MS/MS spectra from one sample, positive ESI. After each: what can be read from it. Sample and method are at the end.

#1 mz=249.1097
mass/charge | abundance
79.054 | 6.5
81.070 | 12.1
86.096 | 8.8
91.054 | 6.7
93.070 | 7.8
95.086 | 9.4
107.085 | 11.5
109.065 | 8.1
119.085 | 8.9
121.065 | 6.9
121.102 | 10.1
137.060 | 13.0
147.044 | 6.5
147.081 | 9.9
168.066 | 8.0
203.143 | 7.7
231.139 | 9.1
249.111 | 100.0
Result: By mass alone: 137.060 C8H9O2+, 121.102 C9H13+, 121.065 C8H9O+, 119.085 C9H11+, 109.065 C7H9O+, 107.085 C8H11+, 95.086 C7H11+, 93.070 C7H9+, 91.054 C7H7+, 86.096 C5H12N+, 81.070 C6H9+, 79.054 C6H7+. Commonly read as 91.054 (benzyl or tropylium), 86.096 (leucine or isoleucine immonium), though other structures fit. Retention 221 s. Collision energy 30.

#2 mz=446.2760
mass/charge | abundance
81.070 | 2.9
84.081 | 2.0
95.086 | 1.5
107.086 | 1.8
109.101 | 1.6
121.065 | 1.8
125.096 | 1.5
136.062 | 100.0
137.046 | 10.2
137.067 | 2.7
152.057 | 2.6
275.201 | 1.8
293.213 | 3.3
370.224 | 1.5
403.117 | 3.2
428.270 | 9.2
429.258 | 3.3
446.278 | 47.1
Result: By mass alone: 137.046 C5H5N4O+, 136.062 C5H6N5+. Commonly read as 136.062 (protonated adenine), though other structures fit. Tentative formulas, best first: C23H36N5O4+ (79% of fragment height). Retention 221 s. Collision energy 30.

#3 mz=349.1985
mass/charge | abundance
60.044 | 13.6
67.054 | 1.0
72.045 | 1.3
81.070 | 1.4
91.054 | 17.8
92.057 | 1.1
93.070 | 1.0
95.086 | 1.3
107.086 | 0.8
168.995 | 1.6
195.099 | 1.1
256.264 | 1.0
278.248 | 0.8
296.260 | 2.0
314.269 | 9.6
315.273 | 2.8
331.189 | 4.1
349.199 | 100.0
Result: Ion formula C18H30NaO5+; adduct and structure open. Another ion of the same compound would help confirm this. Retention 221 s. Collision energy 30.

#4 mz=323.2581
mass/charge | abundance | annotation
69.070 | 61.8 | C5H9+
81.070 | 98.7 | C6H9+
93.070 | 42.6 | C7H9+
95.086 | 68.6 | C7H11+
107.049 | 31.1 | C7H7O+
107.086 | 50.6 | C8H11+
109.065 | 63.6 | C7H9O+
109.101 | 56.4 | C8H13+
121.101 | 51.8 | C9H13+
123.117 | 28.2 | C9H15+
131.049 | 38.0 | C9H7O+ (C11H28O2 lost)
139.112 | 44.6 | C9H15O+ (C11H20O2 lost)
149.133 | 35.4 | C11H17+ (C9H18O3 lost)
151.112 | 77.5 | C10H15O+ (C10H20O2 lost)
176.143 | 100.0 | 
251.126 | 35.6 | 
305.173 | 40.0 | 
305.248 | 38.2 | C20H33O2+ (H2O lost)
Result: Ion formula C20H35O3+; adduct and structure open. The spectrum may be mixed. Retention 222 s. Collision energy 30.

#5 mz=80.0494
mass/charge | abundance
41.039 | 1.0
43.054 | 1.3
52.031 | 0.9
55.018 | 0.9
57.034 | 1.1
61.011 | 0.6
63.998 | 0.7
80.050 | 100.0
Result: Tentative composition C5H6N+. Retention 222 s. Collision energy 30.

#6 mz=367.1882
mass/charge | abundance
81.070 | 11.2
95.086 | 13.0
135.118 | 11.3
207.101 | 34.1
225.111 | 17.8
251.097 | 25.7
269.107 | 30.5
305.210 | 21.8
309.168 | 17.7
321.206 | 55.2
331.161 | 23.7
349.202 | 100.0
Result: Ion formula C18H32KO5+; adduct and structure open. Another ion of the same compound would help confirm this. Retention 222 s. Collision energy 30.

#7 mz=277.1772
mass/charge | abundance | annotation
67.054 | 8.7 | C5H7+
69.070 | 6.7 | C5H9+
81.070 | 12.9 | C6H9+ (C9H17NaO3 lost)
83.086 | 7.3 | C6H11+ (C9H15NaO3 lost)
93.070 | 13.9 | C7H9+ (C8H17NaO3 lost)
95.086 | 12.2 | C7H11+ (C8H15NaO3 lost)
105.070 | 7.3 | C8H9+ (C7H17NaO3 lost)
107.085 | 13.8 | C8H11+ (C7H15NaO3 lost)
109.101 | 7.2 | C8H13+ (C7H13NaO3 lost)
119.086 | 8.4 | C9H11+ (C6H15NaO3 lost)
121.101 | 14.6 | C9H13+ (C6H13NaO3 lost)
133.102 | 9.8 | C10H13+ (C5H13NaO3 lost)
134.105 | 9.3 | 
135.117 | 14.9 | C10H15+ (C5H11NaO3 lost)
147.117 | 9.3 | C11H15+ (C4H11NaO3 lost)
148.120 | 6.7 | 
149.133 | 9.3 | C11H17+ (C4H9NaO3 lost)
277.178 | 100.0 | precursor
Result: Tentative composition C15H26NaO3+. This scan alone may not settle the call. Retention 224 s. Collision energy 30.

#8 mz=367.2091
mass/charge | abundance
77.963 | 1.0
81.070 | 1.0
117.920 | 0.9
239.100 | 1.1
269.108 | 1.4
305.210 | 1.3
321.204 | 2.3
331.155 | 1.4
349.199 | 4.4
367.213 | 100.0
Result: Mass differences fit H2O to 349.199, CH2O2 to 321.204. By mass alone: 81.070 C6H9+. The spectrum may be mixed. Retention 224 s. Collision energy 30.

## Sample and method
Organism or sample type: Medicago sativa (alfalfa silage)
Acquired on: Thermo Orbitrap Exploris 120
Method: positive mode
Treatment: Lactiplantibacillus plantarum BX62 inoculation
Material: alfalfa silage
Sample metadata: factor: BX62 inoculation; sample source: BX62 Silage; chromatography: Reversed phase; Phenomenex Kinetex HILIC (50 x 2.1 mm, 2.6 μm)
Project: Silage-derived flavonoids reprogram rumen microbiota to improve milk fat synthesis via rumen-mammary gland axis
